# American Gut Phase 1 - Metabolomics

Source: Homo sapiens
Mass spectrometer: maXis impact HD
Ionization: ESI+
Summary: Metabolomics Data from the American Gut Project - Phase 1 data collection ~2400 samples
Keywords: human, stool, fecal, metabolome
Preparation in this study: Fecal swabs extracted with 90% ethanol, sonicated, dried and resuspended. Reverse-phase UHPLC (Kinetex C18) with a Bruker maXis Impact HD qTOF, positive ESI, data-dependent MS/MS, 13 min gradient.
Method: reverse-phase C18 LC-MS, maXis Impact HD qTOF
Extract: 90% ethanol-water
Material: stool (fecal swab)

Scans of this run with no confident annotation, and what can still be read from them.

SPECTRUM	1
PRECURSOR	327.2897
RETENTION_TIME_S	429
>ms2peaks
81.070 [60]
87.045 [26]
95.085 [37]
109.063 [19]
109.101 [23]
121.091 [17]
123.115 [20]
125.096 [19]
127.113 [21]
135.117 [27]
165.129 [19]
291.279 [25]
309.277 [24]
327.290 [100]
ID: Composition C20H39O3+; not identified further.

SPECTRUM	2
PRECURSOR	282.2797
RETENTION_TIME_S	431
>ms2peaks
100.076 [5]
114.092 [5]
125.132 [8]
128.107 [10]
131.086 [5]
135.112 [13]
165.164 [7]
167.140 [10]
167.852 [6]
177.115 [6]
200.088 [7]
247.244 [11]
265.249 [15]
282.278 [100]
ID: Composition C18H36NO+; not identified further.

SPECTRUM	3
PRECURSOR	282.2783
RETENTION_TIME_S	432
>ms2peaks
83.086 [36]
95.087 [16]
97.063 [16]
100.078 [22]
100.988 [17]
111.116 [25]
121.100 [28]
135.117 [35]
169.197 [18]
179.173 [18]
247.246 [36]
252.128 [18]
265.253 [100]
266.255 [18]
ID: Mass differences fit NH3 to 265.253. Fragments with one fitting formula: 83.086 C6H11+.

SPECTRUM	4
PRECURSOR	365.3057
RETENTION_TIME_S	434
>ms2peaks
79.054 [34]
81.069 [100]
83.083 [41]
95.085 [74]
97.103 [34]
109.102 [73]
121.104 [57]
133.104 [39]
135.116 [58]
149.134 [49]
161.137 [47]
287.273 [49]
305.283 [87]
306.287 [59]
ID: Composition C23H41O3+; not identified further. This scan alone may not settle the call.

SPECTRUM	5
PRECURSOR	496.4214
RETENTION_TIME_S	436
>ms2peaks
85.102 [3]
89.060 [24]
133.086 [22]
177.113 [10]
221.138 [3]
283.176 [22] (C12H27O7+)
284.176 [2]
285.281 [6]
329.306 [4]
479.394 [100] (C26H55O7+ (loss of NH3))
480.349 [2]
480.400 [25]
481.402 [5]
496.422 [44] (C26H58NO7+ (precursor))
ID: [M+NH4]+ of C26H54O7; a weak lead is 3,6,9,12,15,18-Hexaoxadotriacontan-1-ol, CCCCCCCCCCCCCCOCCOCCOCCOCCOCCOCCO or something close to it. Likely class: Organooxygen compounds.
Structure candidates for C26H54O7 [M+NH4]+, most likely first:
- 3,6,9,12,15,18-Hexaoxadotriacontan-1-ol, CCCCCCCCCCCCCCOCCOCCOCCOCCOCCOCCO 0.67
- something else 0.33

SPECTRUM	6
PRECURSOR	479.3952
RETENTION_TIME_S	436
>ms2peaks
85.101 [14] (C6H13+)
87.044 [11] (C4H7O2+)
89.060 [82]
133.085 [100]
165.093 [25]
177.114 [29]
197.225 [19]
269.248 [37]
283.175 [59] (C12H27O7+)
285.280 [10] (C18H37O2+)
441.336 [12]
459.347 [15]
460.347 [11]
479.396 [52] (C26H55O7+ (precursor))
ID: Likely formula C26H54O7 ([M+H]+, ion C26H55O7+). This scan alone may not settle the call.
Structure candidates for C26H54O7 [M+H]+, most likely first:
- 3,6,9,12,15,18-Hexaoxadotriacontan-1-ol, CCCCCCCCCCCCCCOCCOCCOCCOCCOCCOCCO 0.31
- CCCCCCCCCCCCCCC(O)COCCOCCOCCOCCOCCO 0.04
- CC(C)(C)OCCCCCCCCCCCCOCCOCCOCCOCCOCCO 0.04
- CCCCCCCCCCCCCCOCOCCCOCCOCCOCCOCCO 0.04
- CCCCCCCCCCOCCOCCOCCOCCOCCOCCCCCCO 0.03
- something else 0.54

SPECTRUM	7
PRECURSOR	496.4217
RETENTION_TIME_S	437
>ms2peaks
85.101 [5] (C6H13+)
89.060 [35]
99.116 [3]
133.086 [30]
134.090 [3]
177.112 [13]
221.139 [3]
283.176 [25] (C12H27O7+)
285.280 [10]
329.305 [4]
479.395 [100] (C26H55O7+ (loss of NH3))
480.397 [22]
481.399 [5]
496.423 [45] (C26H58NO7+ (precursor))
ID: [M+NH4]+ of C26H54O7; a weak lead is 3,6,9,12,15,18-Hexaoxadotriacontan-1-ol, CCCCCCCCCCCCCCOCCOCCOCCOCCOCCOCCO or something close to it.
Structure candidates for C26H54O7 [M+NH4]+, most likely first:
- 3,6,9,12,15,18-Hexaoxadotriacontan-1-ol, CCCCCCCCCCCCCCOCCOCCOCCOCCOCCOCCO 0.67
- something else 0.33

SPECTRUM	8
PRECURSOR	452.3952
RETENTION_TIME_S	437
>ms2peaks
85.100 [2]
89.059 [27]
98.985 [4]
133.086 [19]
177.112 [6]
197.222 [2]
239.150 [27] (C10H23O6+)
240.148 [4]
285.276 [5]
329.307 [5]
435.368 [100] (C24H51O6+ (loss of NH3))
436.371 [25]
437.373 [3]
452.398 [11] (C24H54NO6+ (precursor))
ID: [M+NH4]+ of C24H50O6; a weak lead is CCCCCCCCCCCCCCOCCOCCOCCOCCOCCO or something close to it.
Structure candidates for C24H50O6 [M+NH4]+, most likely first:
- CCCCCCCCCCCCCCOCCOCCOCCOCCOCCO 0.65
- something else 0.35

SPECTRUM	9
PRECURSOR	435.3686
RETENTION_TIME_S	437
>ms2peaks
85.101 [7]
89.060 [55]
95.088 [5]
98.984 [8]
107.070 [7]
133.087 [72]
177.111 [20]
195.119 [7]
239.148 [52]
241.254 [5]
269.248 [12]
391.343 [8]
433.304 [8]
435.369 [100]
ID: Composition C24H51O6+; not identified further. This scan alone may not settle the call.

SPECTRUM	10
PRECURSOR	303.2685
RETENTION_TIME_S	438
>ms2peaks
79.054 [19] (C6H7+)
81.034 [81] (C5H5O+)
81.068 [20]
95.050 [22] (C6H7O+)
95.085 [17] (C7H11+)
105.072 [18]
121.101 [29] (C9H13+)
123.078 [17]
131.087 [14] (C10H11+)
135.118 [21] (C10H15+)
161.134 [15]
173.133 [20] (C13H17+)
285.261 [24]
303.268 [100] (C21H35O+ (precursor))
ID: Composition C21H35O+; not identified further. This scan alone may not settle the call.
Structure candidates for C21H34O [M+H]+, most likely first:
- CCC1CCC2C3CCC4CC(=O)CCC4(C)C3CCC12C 0.05
- pregnan-21-al, CC12CCC3C(CCC4CCCCC43C)C1CCC2CC=O 0.04
- CCC1C(=O)CC2C3CCC4CCCCC4(C)C3CCC12C 0.04
- something else 0.87

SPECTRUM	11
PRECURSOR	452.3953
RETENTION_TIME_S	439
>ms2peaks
85.102 [3]
89.059 [25]
98.984 [7]
133.085 [16]
151.097 [3]
177.111 [6]
221.136 [2]
239.150 [22] (C10H23O6+)
285.284 [4]
329.304 [2]
435.369 [100] (C24H51O6+ (loss of NH3))
436.372 [22]
437.376 [3]
452.398 [7] (C24H54NO6+ (precursor))
ID: [M+NH4]+ of C24H50O6; a weak lead is CCCCCCCCCCCCCCOCCOCCOCCOCCOCCO or something close to it.
Structure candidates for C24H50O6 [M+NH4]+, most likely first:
- CCCCCCCCCCCCCCOCCOCCOCCOCCOCCO 0.65
- something else 0.35

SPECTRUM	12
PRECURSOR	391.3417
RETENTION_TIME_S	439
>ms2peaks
85.102 [16] (C6H13+)
89.059 [69]
107.070 [15] (C4H11O3+)
113.136 [6]
123.046 [5]
133.086 [54]
151.096 [12]
177.110 [6]
195.121 [62]
196.121 [6]
197.233 [8]
269.243 [8]
285.283 [19]
391.344 [100] (C22H47O5+ (precursor))
ID: [M+H]+ of C22H46O5; a weak lead is 2-[2-[2-(2-tetradecoxyethoxy)ethoxy]ethoxy]ethanol, CCCCCCCCCCCCCCOCCOCCOCCOCCO or something close to it. This scan alone may not settle the call.
Structure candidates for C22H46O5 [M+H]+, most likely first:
- 2-[2-[2-(2-tetradecoxyethoxy)ethoxy]ethoxy]ethanol, CCCCCCCCCCCCCCOCCOCCOCCOCCO 0.52
- something else 0.48

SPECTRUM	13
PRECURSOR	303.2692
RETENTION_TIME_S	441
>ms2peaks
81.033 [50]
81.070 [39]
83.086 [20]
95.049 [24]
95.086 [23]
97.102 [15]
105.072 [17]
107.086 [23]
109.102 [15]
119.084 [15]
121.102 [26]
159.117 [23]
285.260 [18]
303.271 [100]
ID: Fragments with one fitting formula: 159.117 C12H15+, 109.102 C8H13+, 97.102 C7H13+, 95.086 C7H11+, 95.049 C6H7O+, 83.086 C6H11+, 81.070 C6H9+, 81.033 C5H5O+.

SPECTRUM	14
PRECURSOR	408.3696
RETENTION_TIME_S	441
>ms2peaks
89.060 [19]
90.060 [3]
121.099 [3]
133.086 [12]
151.098 [7]
161.135 [4]
177.117 [3]
178.120 [2]
195.123 [29] (C8H19O5+)
196.124 [4]
391.296 [5]
391.342 [100] (C22H47O5+ (loss of NH3))
392.346 [21]
393.351 [2]
ID: [M+NH4]+ of C22H46O5; a weak lead is 2-[2-[2-(2-tetradecoxyethoxy)ethoxy]ethoxy]ethanol, CCCCCCCCCCCCCCOCCOCCOCCOCCO or something close to it.
Structure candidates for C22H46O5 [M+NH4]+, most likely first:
- 2-[2-[2-(2-tetradecoxyethoxy)ethoxy]ethoxy]ethanol, CCCCCCCCCCCCCCOCCOCCOCCOCCO 0.60
- something else 0.40

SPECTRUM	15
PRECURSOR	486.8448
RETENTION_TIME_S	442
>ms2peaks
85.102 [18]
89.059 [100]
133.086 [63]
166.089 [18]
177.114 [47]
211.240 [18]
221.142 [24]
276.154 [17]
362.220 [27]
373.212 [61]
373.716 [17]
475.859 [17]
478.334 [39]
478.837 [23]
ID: Fragments with one fitting formula: 89.059 C4H9O2+, 85.102 C6H13+. Often a marker: 89.059 (polyethylene glycol unit); isomers are possible.

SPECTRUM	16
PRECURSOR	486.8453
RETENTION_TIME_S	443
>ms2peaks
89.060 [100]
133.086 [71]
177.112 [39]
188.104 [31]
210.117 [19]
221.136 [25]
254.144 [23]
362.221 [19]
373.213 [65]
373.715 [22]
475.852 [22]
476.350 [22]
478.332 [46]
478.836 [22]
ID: Fragments with one fitting formula: 89.060 C4H9O2+. Often a marker: 89.060 (polyethylene glycol unit); isomers are possible.

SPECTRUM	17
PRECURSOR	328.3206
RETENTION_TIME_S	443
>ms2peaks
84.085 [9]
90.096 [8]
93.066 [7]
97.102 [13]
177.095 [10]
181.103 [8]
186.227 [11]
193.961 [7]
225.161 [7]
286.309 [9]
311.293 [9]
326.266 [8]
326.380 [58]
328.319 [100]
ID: Mass differences fit NH3 to 311.293, C2H2O to 286.309.

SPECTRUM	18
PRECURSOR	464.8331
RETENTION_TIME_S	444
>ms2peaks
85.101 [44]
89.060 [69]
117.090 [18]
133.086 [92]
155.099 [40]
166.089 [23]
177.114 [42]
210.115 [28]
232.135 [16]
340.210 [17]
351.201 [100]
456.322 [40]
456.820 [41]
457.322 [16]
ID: Fragments with one fitting formula: 89.060 C4H9O2+, 85.101 C6H13+. Often a marker: 89.060 (polyethylene glycol unit); isomers are possible.

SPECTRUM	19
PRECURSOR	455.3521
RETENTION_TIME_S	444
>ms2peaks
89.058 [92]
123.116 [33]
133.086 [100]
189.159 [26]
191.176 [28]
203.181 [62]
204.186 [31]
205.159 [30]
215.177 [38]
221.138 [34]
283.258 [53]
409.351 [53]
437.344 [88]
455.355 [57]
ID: Composition C30H47O3+; not identified further.

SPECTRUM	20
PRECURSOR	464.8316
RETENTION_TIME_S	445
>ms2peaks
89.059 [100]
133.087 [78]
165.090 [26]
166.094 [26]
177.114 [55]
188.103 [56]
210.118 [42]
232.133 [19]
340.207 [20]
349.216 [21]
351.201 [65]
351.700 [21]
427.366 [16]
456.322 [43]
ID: Fragments with one fitting formula: 89.059 C4H9O2+. Often a marker: 89.059 (polyethylene glycol unit); isomers are possible.

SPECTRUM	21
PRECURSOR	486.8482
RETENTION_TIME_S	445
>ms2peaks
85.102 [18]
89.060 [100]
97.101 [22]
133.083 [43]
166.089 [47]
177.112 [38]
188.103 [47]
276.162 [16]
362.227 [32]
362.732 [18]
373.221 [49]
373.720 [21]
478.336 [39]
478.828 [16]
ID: Fragments with one fitting formula: 97.101 C7H13+, 89.060 C4H9O2+, 85.102 C6H13+. Often a marker: 89.060 (polyethylene glycol unit); isomers are possible.

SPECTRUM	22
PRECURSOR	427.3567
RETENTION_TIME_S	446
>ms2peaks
83.084 [12]
97.099 [8]
163.152 [11]
165.090 [100] (C10H13O2+)
166.097 [8]
175.149 [7] (C13H19+)
177.092 [6]
191.106 [6]
205.118 [20]
322.312 [13]
372.709 [6]
391.331 [7]
425.294 [9]
427.357 [73] (C29H47O2+ (precursor))
ID: Likely formula C29H46O2 ([M+H]+, ion C29H47O2+). Likely class: Prenol lipids.
Structure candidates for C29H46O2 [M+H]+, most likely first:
- CC(C)=CCCC(C)=CCCC(C)CCCC1(C)CCc2c(C)c(O)c(C)c(C)c2O1 0.24
- C=CC(C(C)CCC=C(C)CCCC(C)C)C1(C)CCc2c(C)c(O)c(C)c(C)c2O1 0.08
- Cc1c(C)c2c(c(C)c1O)CCC(C)(CCCC(C)CC=CC(C)C=CCC(C)C)O2 0.08
- something else 0.60

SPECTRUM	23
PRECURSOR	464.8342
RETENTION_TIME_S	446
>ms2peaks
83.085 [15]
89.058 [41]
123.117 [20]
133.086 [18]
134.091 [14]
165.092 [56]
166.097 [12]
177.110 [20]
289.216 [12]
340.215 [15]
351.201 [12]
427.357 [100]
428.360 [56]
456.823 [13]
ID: Fragments with one fitting formula: 165.092 C10H13O2+, 123.117 C9H15+, 83.085 C6H11+.

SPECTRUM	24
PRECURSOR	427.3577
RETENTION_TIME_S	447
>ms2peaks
81.070 [5] (C6H9+)
95.085 [7] (C7H11+)
125.130 [6]
149.093 [7]
163.112 [7] (C11H15O+)
165.091 [100] (C10H13O2+)
166.095 [7]
191.106 [6] (C12H15O2+)
203.106 [7]
205.125 [13]
289.217 [4] (C19H29O2+)
359.298 [7]
409.341 [6]
427.356 [96] (C29H47O2+ (precursor))
ID: Likely formula C29H46O2 ([M+H]+, ion C29H47O2+). This scan alone may not settle the call.
Structure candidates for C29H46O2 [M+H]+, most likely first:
- CC(C)=CCCC(C)=CCCC(C)CCCC1(C)CCc2c(C)c(O)c(C)c(C)c2O1 0.28
- C=CC(C(C)CCC=C(C)CCCC(C)C)C1(C)CCc2c(C)c(O)c(C)c(C)c2O1 0.10
- Cc1c(C)c2c(c(C)c1O)CCC(C)(CCCC(C)CC=CC(C)C=CCC(C)C)O2 0.10
- something else 0.52

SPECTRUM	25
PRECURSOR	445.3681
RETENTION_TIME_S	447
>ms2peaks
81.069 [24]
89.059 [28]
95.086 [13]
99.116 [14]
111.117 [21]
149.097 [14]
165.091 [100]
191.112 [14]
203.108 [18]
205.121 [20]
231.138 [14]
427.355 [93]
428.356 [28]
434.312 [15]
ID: Composition C29H49O3+; not identified further.

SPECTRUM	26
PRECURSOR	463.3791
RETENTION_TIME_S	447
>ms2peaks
97.102 [5] (C7H13+)
133.087 [5]
149.098 [5]
165.091 [41] (C10H13O2+)
166.094 [7]
175.108 [5]
177.091 [6] (C11H13O2+)
191.108 [9] (C12H15O2+)
205.125 [9]
219.141 [4]
231.135 [4]
351.203 [4]
427.358 [100] (C29H47O2+ (loss of 2 H2O))
428.362 [28]
ID: Composition C29H51O4+; not identified further. This scan alone may not settle the call.
Structure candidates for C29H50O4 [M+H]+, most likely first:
- CC(C)C(C)C(C)CC(C)(O)C1=CCC2C3CC(O)C4(O)CC(O)CCC4(C)C3CCC12C 0.05
- CC1=C(C)C(=O)C(CCC(C)(O)CCCC(C)CCCC(C)CCCC(C)CO)=C(C)C1=O 0.05
- something else 0.90

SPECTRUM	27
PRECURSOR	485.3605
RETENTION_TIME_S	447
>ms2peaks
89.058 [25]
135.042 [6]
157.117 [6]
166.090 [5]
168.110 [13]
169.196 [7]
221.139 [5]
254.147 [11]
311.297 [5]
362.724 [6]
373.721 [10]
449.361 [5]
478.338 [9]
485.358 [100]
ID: Composition C29H50NaO4+; not identified further. This ion alone may not settle the call.

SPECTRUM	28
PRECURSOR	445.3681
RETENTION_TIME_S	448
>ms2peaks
95.086 [7] (C7H11+)
133.085 [18]
146.092 [8]
149.095 [13] (C10H13O+)
165.091 [78] (C10H13O2+)
173.132 [8] (C13H17+)
175.111 [13]
177.091 [14] (C11H13O2+)
189.127 [7] (C13H17O+)
203.100 [8]
205.122 [11]
425.338 [10]
427.358 [100] (C29H47O2+ (loss of H2O))
428.363 [18]
ID: Likely formula C29H48O3 ([M+H]+, ion C29H49O3+).

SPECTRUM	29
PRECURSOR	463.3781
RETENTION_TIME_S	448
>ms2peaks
81.070 [5] (C6H9+)
149.098 [11]
163.113 [4]
165.092 [55] (C10H13O2+)
166.095 [4]
177.092 [9] (C11H13O2+)
191.106 [5] (C12H15O2+)
203.109 [7]
205.123 [13] (C13H17O2+)
219.137 [6] (C14H19O2+)
231.139 [8] (C15H19O2+)
427.358 [100] (C29H47O2+ (loss of 2 H2O))
428.360 [34]
445.366 [7]
ID: [M+H]+ of C29H50O4; a weak lead is Cc1c(C)c2c(c(C)c1O)CCC(C)(CCCC(C)CCCC(C)(O)CCCC(C)(C)O)O2 or something close to it.
Structure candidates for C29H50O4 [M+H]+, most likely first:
- Cc1c(C)c2c(c(C)c1O)CCC(C)(CCCC(C)CCCC(C)(O)CCCC(C)(C)O)O2 0.37
- CC1=C(C)C(=O)C(CCC(C)(O)CCCC(C)CCCC(C)CCCC(C)(C)O)=C(C)C1=O 0.10
- Cc1c(C)c2c(c(C)c1O)CCC(C)(CCCC(C)CC(O)CC(C)CCCC(C)(C)O)O2 0.09
- Cc1c(C)c2c(c(C)c1O)CC(O)C(C)(CCCC(C)CCCC(C)CCCC(C)CO)O2 (in silico) 0.04
- something else 0.40
